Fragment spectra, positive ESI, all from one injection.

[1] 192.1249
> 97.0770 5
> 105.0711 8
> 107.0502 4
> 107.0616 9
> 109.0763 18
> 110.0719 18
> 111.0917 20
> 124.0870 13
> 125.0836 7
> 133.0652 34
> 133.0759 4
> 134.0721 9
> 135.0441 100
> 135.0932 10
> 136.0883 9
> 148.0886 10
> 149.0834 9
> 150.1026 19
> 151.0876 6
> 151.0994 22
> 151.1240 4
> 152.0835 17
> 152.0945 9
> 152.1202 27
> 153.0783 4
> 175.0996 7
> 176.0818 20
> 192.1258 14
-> The ion is C9H14N5+. A better scan would help confirm this. RT = 465 s

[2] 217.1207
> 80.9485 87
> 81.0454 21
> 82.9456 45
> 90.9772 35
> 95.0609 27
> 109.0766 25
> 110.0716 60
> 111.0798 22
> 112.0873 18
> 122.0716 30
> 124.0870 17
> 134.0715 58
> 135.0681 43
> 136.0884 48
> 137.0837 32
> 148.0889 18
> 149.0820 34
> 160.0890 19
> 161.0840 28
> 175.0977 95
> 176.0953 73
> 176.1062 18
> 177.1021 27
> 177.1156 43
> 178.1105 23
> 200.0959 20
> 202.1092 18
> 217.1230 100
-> Low-mass fragments fit 124.0870 C6H10N3+, 109.0766 C6H9N2+, 95.0609 C5H7N2+, 81.0454 C4H5N2+. RT = 458 s

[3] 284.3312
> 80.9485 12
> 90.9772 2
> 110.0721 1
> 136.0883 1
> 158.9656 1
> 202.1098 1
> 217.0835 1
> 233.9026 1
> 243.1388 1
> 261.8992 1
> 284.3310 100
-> Reads as inorganic or metal-containing ion. A better scan would help confirm this. RT = 463 s

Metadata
Source given for the study: environmental samples
MS platform: Q Exactive
Study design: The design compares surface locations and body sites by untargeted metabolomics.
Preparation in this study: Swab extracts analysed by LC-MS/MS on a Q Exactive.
Material: car surface swab
Area: Driver
Data set: MS Human habitat Group 3
Keywords: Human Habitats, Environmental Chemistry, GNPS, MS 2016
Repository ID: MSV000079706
